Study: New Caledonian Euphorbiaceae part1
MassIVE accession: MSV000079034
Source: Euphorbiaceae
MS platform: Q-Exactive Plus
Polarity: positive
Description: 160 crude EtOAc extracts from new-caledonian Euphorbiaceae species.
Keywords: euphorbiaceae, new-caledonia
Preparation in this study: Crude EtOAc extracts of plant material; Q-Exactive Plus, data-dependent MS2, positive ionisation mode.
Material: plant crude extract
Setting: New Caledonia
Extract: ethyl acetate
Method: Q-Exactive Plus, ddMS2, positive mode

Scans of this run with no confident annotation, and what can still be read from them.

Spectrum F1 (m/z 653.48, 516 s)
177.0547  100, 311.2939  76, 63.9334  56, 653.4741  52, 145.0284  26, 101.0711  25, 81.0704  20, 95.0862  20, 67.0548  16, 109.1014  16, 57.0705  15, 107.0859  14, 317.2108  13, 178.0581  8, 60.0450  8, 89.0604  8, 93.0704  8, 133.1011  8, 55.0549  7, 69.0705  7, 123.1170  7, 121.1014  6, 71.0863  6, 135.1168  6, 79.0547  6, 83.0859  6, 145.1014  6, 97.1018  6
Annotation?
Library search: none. No formula scored well. Small ions: 145.1014 C11H13+, 123.1170 C9H15+, 109.1014 C8H13+, 107.0859 C8H11+, 101.0711 C4H9N2O+, 97.1018 C7H13+, 95.0862 C7H11+, 93.0704 C7H9+, 83.0859 C6H11+, 81.0704 C6H9+, 79.0547 C6H7+, 67.0548 C5H7+, 60.0450 C2H6NO+.

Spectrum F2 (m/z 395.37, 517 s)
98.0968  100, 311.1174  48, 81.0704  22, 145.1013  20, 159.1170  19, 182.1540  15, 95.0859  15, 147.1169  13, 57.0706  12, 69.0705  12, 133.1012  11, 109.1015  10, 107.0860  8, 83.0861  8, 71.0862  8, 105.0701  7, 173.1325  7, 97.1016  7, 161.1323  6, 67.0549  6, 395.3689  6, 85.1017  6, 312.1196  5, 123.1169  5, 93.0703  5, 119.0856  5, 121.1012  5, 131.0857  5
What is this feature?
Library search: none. No formula scored well. Small ions: 173.1325 C13H17+, 161.1323 C12H17+, 159.1170 C12H15+, 147.1169 C11H15+, 145.1013 C11H13+, 123.1169 C9H15+, 109.1015 C8H13+, 107.0860 C8H11+, 105.0701 C8H9+, 98.0968 C6H12N+, 97.1016 C7H13+, 95.0859 C7H11+, 85.1017 C6H13+, 83.0861 C6H11+, 81.0704 C6H9+, 69.0705 C5H9+.

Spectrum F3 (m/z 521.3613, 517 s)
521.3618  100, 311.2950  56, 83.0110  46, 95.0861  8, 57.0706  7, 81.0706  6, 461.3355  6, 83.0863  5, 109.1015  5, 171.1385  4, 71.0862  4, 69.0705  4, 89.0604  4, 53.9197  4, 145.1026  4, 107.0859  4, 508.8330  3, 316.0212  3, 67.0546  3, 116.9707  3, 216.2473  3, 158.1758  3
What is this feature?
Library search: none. No formula scored well. Small ions: 171.1385 C10H19O2+, 109.1015 C8H13+, 107.0859 C8H11+, 95.0861 C7H11+, 89.0604 C4H9O2+, 69.0705 C5H9+, 67.0546 C5H7+.

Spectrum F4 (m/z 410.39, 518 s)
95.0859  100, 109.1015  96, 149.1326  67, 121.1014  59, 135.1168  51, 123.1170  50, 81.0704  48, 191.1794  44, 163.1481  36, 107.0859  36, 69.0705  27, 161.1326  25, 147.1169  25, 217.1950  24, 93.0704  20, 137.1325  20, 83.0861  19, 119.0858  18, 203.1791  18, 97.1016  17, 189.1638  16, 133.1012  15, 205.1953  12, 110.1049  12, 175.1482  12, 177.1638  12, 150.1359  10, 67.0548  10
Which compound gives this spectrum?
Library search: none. No formula scored well. Small ions: 163.1481 C12H19+, 161.1326 C12H17+, 149.1326 C11H17+, 147.1169 C11H15+, 137.1325 C10H17+, 123.1170 C9H15+, 119.0858 C9H11+, 109.1015 C8H13+, 107.0859 C8H11+, 97.1016 C7H13+, 95.0859 C7H11+, 93.0704 C7H9+, 83.0861 C6H11+, 81.0704 C6H9+, 69.0705 C5H9+, 67.0548 C5H7+.

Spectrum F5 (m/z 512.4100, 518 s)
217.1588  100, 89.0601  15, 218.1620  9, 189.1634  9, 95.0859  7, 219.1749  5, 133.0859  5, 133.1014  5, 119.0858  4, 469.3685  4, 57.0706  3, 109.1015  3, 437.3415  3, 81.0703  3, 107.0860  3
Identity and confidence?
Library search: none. No formula scored well. Small ions: 95.0859 C7H11+, 89.0601 C4H9O2+.

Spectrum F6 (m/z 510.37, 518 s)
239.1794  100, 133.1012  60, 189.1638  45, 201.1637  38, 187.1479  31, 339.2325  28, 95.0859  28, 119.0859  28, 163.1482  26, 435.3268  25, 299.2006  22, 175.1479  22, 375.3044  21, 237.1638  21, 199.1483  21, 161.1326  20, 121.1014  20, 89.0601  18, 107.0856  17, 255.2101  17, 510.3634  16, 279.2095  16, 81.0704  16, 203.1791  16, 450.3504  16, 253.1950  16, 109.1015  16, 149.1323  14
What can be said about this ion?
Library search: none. No formula scored well. Small ions: 163.1482 C12H19+, 161.1326 C12H17+, 149.1323 C11H17+, 119.0859 C9H11+, 109.1015 C8H13+, 107.0856 C8H11+, 95.0859 C7H11+, 89.0601 C4H9O2+, 81.0704 C6H9+. Often a marker: 89.0601 (polyethylene glycol unit); isomers are possible.

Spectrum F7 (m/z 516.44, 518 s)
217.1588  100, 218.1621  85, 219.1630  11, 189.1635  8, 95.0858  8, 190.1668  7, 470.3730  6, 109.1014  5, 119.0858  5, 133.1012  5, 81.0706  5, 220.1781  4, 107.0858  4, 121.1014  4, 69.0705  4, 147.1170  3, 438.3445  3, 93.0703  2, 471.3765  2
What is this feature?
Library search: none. No formula scored well. Small ions: 119.0858 C9H11+, 109.1014 C8H13+, 95.0858 C7H11+.

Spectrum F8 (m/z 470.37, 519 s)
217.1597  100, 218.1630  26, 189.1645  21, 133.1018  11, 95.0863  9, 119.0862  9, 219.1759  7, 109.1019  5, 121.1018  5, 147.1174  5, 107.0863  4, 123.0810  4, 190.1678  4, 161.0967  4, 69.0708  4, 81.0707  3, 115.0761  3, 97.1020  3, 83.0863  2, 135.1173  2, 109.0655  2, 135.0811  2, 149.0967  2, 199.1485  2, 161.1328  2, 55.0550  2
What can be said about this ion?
Ion formula probably C31H49O3+. The selected precursor is its M+1 isotope peak.

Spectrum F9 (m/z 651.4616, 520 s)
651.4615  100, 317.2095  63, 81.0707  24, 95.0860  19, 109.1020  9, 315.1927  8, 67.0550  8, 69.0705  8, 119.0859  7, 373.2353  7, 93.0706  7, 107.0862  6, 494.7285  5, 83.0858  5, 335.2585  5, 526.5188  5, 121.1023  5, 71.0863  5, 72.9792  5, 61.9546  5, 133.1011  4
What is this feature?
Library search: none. No formula scored well. Small ions: 119.0859 C9H11+, 107.0862 C8H11+, 95.0860 C7H11+, 83.0858 C6H11+.

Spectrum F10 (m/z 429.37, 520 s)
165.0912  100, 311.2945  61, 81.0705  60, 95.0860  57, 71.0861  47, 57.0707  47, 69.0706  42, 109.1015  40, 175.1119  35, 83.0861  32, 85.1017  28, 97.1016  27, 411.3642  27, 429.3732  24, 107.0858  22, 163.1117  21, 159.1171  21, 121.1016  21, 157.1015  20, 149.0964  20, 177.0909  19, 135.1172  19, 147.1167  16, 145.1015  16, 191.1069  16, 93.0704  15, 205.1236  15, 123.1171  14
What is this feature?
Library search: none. No formula scored well. Small ions: 163.1117 C11H15O+, 159.1171 C12H15+, 157.1015 C12H13+, 149.0964 C10H13O+, 147.1167 C11H15+, 145.1015 C11H13+, 123.1171 C9H15+, 109.1015 C8H13+, 107.0858 C8H11+, 97.1016 C7H13+, 95.0860 C7H11+, 93.0704 C7H9+, 85.1017 C6H13+, 83.0861 C6H11+, 81.0705 C6H9+, 71.0861 C5H11+.

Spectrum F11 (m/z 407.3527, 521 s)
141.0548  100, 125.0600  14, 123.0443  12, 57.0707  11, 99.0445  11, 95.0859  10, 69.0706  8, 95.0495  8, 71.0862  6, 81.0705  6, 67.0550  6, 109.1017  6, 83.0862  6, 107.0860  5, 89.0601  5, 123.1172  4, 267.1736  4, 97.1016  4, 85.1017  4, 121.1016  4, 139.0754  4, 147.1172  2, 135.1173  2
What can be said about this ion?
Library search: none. No formula scored well. Small ions: 141.0548 C7H9O3+, 125.0600 C7H9O2+, 123.0443 C7H7O2+, 109.1017 C8H13+, 99.0445 C5H7O2+, 95.0859 C7H11+, 95.0495 C6H7O+, 81.0705 C6H9+.

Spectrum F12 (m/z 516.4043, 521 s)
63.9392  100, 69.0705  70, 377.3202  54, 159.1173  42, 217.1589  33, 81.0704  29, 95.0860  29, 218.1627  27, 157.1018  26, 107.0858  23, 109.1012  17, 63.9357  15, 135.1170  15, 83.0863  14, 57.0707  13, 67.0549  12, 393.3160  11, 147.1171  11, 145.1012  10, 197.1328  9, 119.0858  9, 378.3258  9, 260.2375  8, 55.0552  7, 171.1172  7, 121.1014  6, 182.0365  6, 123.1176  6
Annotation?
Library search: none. No formula scored well. Small ions: 171.1172 C13H15+, 159.1173 C12H15+, 157.1018 C12H13+, 147.1171 C11H15+, 145.1012 C11H13+, 119.0858 C9H11+, 109.1012 C8H13+, 107.0858 C8H11+, 95.0860 C7H11+, 81.0704 C6H9+, 69.0705 C5H9+, 67.0549 C5H7+.

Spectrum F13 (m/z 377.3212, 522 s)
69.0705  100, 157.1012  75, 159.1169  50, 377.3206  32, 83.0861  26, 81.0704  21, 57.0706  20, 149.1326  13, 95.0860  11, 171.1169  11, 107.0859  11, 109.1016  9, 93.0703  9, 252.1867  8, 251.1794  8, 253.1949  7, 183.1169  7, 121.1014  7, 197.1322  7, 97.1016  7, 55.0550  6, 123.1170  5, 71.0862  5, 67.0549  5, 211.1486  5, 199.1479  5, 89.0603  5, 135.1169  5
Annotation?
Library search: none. No formula scored well. Small ions: 171.1169 C13H15+, 159.1169 C12H15+, 157.1012 C12H13+, 149.1326 C11H17+, 123.1170 C9H15+, 109.1016 C8H13+, 107.0859 C8H11+, 97.1016 C7H13+, 95.0860 C7H11+, 93.0703 C7H9+, 83.0861 C6H11+, 81.0704 C6H9+, 69.0705 C5H9+, 67.0549 C5H7+.

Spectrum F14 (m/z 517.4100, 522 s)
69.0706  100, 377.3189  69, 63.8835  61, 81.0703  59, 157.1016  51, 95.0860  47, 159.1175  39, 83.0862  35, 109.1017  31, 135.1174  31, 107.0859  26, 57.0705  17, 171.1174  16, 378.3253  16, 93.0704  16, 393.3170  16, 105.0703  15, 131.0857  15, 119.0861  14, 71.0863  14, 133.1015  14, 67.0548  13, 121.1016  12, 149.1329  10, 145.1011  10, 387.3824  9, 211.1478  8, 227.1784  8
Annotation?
Ion formula probably C32H54NO4+. The selected precursor is its M+1 isotope peak.

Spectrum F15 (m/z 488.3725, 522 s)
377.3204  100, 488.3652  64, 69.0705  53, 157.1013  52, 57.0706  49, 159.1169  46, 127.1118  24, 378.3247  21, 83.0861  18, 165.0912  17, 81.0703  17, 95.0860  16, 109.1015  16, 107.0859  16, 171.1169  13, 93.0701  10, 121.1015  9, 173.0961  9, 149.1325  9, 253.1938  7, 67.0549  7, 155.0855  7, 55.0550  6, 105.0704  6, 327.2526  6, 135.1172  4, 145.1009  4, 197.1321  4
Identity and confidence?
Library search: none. No formula scored well. Small ions: 171.1169 C13H15+, 159.1169 C12H15+, 157.1013 C12H13+, 155.0855 C12H11+, 149.1325 C11H17+, 127.1118 C8H15O+, 109.1015 C8H13+, 107.0859 C8H11+, 105.0704 C8H9+, 95.0860 C7H11+, 93.0701 C7H9+, 83.0861 C6H11+, 81.0703 C6H9+, 69.0705 C5H9+, 67.0549 C5H7+.

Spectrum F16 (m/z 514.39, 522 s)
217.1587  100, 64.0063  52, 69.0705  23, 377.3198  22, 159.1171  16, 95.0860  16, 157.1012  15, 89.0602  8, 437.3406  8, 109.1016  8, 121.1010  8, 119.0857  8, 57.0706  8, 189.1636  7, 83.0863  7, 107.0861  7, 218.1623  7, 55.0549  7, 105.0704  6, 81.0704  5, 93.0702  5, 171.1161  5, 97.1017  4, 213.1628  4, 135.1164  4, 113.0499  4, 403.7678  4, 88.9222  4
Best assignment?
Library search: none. No formula scored well. Small ions: 159.1171 C12H15+, 157.1012 C12H13+, 119.0857 C9H11+, 109.1016 C8H13+, 107.0861 C8H11+, 105.0704 C8H9+, 95.0860 C7H11+, 89.0602 C4H9O2+, 81.0704 C6H9+, 69.0705 C5H9+.

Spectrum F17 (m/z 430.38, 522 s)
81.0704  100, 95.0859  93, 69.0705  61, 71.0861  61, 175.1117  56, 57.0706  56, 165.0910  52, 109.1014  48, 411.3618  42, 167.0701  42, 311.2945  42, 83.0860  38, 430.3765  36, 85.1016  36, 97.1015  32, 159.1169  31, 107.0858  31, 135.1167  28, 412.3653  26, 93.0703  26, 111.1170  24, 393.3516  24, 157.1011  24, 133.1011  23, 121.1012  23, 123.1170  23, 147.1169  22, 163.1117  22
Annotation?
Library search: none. No formula scored well. Small ions: 163.1117 C11H15O+, 159.1169 C12H15+, 157.1011 C12H13+, 147.1169 C11H15+, 123.1170 C9H15+, 111.1170 C8H15+, 109.1014 C8H13+, 107.0858 C8H11+, 97.1015 C7H13+, 95.0859 C7H11+, 93.0703 C7H9+, 85.1016 C6H13+, 83.0860 C6H11+, 81.0704 C6H9+, 71.0861 C5H11+, 69.0705 C5H9+.

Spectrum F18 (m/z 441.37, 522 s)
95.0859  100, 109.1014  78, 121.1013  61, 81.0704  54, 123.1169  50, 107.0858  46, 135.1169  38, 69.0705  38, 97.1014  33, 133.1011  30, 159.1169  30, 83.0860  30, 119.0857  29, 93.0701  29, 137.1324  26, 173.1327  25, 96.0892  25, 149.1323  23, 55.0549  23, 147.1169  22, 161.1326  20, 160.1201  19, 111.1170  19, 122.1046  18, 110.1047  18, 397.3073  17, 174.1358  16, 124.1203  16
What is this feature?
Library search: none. No formula scored well. Small ions: 173.1327 C13H17+, 161.1326 C12H17+, 159.1169 C12H15+, 149.1323 C11H17+, 147.1169 C11H15+, 137.1324 C10H17+, 123.1169 C9H15+, 119.0857 C9H11+, 111.1170 C8H15+, 109.1014 C8H13+, 107.0858 C8H11+, 97.1014 C7H13+, 95.0859 C7H11+, 93.0701 C7H9+, 83.0860 C6H11+, 81.0704 C6H9+, 69.0705 C5H9+.

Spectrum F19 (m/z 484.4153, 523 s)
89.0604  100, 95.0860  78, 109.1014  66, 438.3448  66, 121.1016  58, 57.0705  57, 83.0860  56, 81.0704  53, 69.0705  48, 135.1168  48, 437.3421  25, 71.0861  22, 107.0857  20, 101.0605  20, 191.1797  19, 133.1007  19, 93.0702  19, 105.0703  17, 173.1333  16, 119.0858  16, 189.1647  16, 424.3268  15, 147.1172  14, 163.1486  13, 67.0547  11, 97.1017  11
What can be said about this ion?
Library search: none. No formula scored well. Small ions: 173.1333 C13H17+, 163.1486 C12H19+, 147.1172 C11H15+, 119.0858 C9H11+, 109.1014 C8H13+, 107.0857 C8H11+, 105.0703 C8H9+, 97.1017 C7H13+, 95.0860 C7H11+, 93.0702 C7H9+, 83.0860 C6H11+, 81.0704 C6H9+, 71.0861 C5H11+, 69.0705 C5H9+, 67.0547 C5H7+, 57.0705 C4H9+.
